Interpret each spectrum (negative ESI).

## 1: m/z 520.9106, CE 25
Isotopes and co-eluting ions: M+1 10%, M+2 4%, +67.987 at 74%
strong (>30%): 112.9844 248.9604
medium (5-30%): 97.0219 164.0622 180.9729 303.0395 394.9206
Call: Likely inorganic or metal-containing ion. Observed at 15.3 min.

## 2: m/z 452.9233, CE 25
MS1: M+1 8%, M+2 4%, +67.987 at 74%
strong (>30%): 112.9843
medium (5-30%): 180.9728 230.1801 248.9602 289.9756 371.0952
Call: Likely inorganic or metal-containing ion. Observed at 15.3 min.

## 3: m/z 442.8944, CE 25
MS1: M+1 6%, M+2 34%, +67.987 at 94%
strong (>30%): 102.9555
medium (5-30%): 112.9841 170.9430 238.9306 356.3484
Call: Likely inorganic or metal-containing ion. Observed at 15.3 min.

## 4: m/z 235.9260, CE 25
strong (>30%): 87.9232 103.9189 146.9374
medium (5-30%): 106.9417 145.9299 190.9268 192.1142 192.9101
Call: Likely inorganic or metal-containing ion. Observed at 15.3 min.

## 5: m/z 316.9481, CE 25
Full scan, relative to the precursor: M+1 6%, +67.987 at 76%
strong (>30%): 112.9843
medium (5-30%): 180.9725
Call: Likely inorganic or metal-containing ion. Observed at 15.3 min.

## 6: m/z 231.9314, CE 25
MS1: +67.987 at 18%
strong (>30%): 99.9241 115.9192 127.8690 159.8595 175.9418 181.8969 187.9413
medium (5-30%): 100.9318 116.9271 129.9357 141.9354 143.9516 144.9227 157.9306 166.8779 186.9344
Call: Likely inorganic or metal-containing ion. Observed at 15.2 min.

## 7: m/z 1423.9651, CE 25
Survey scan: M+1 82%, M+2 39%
strong (>30%): 78.9570 152.9950 [C3H6O5P-] 253.2165 [C16H29O2-] 279.2327 [C18H31O2-] 281.2480 [C18H33O2-]
medium (5-30%): 415.2255 [C21H36O6P-] 671.4644 1120.9894
Call: Ion C79H141O17P2-, likely [M-H]- of C79H142O17P2; structure open. Class: Glycerophospholipids. Observed at 15.3 min.

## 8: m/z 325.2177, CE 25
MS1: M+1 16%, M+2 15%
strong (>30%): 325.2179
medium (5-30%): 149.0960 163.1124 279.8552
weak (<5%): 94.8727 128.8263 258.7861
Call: Ion C22H29O2-, likely [M-H]- of C22H30O2; structure open. Observed at 15.3 min.

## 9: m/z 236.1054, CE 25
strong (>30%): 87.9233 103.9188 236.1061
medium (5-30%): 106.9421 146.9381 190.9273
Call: Likely inorganic or metal-containing ion. The spectrum may be mixed. Observed at 15.2 min.

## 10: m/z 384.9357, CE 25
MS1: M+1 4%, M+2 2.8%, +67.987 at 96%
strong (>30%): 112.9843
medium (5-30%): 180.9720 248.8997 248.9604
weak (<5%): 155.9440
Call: Reads as salt cluster ion (C6O6F9Na2-). Observed at 15.3 min.

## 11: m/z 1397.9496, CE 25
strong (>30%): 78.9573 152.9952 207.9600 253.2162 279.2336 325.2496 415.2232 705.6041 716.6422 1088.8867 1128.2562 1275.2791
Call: Tentatively the lipid CL 68:5 (C77H140O17P2, [M-H]-). Observed at 15.3 min.

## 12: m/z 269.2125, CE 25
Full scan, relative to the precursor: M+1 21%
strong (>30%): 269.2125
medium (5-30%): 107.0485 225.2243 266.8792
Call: Tentative composition C16H29O3-. This scan alone may not settle the call. Observed at 15.3 min.

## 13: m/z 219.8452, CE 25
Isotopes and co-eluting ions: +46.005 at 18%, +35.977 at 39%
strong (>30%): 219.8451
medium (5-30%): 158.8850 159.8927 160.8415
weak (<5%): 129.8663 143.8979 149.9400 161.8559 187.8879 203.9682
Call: Likely inorganic or metal-containing ion. Observed at 15.2 min.

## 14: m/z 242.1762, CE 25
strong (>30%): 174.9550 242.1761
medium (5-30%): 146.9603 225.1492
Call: Ion formula C13H24NO3-; adduct and structure open. This scan alone may not settle the call. Observed at 15.3 min.

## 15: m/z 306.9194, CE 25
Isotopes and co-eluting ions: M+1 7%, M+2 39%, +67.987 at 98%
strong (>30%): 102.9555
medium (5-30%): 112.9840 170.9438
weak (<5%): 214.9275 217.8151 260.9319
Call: Likely inorganic or metal-containing ion. This scan alone may not settle the call. Observed at 15.3 min.

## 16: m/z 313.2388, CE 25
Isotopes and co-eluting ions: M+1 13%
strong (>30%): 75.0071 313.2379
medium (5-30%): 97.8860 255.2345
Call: Tentative composition C18H33O4-. Observed at 15.2 min.

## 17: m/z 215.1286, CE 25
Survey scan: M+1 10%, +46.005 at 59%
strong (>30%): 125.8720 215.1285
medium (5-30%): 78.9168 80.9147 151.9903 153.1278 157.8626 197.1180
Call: Ion C11H19O4-, likely [M-H]- of C11H20O4; structure open. Observed at 15.3 min.

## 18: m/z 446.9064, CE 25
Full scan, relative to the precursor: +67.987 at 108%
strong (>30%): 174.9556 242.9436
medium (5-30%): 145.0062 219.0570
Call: Likely inorganic or metal-containing ion. Observed at 15.3 min.

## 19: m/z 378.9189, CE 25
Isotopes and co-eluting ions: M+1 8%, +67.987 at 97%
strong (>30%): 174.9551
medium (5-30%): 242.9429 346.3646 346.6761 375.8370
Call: Likely inorganic or metal-containing ion. Observed at 15.3 min.

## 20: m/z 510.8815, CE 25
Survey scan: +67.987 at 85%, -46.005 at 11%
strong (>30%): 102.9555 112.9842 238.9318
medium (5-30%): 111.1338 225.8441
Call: Likely inorganic or metal-containing ion. Observed at 15.3 min.

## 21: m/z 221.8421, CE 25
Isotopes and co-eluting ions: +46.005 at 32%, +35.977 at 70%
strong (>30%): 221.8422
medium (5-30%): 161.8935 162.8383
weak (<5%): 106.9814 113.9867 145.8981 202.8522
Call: Likely inorganic or metal-containing ion. Observed at 15.3 min.

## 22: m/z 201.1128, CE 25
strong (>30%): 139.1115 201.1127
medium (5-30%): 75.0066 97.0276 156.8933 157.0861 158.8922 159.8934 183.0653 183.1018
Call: Tentative composition C10H17O4-. This scan alone may not settle the call. The spectrum may be mixed. Observed at 15.3 min.

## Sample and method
Organism: Homo sapiens
Acquired on: Thermo Q Exactive Orbitrap
Extract: methanol-chloroform lipid extraction
Method: negative ion mode
Material: renal cancer cells
Strain: RCC4
Medium: DMEM with 10% fetal bovine serum
Genotype: STBD1 knockdown (shSTBD1)
Title: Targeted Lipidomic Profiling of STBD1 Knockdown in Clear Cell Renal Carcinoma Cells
